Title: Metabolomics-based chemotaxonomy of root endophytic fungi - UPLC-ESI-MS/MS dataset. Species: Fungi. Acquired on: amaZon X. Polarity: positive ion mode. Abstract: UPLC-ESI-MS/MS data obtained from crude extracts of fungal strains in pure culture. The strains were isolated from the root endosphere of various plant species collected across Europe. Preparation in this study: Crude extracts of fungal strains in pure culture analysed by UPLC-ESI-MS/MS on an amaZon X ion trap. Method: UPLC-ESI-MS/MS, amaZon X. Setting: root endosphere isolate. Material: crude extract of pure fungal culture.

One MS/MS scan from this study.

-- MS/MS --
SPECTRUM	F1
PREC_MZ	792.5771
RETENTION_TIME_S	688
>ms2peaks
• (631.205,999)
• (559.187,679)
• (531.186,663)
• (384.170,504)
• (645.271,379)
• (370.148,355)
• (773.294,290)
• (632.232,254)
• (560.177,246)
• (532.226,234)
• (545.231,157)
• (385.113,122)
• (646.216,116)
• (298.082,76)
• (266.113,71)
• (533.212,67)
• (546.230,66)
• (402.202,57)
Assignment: Best ion formula, uncertain: C42H83NO10P+. Much of the strong signal is not assigned to this ion.
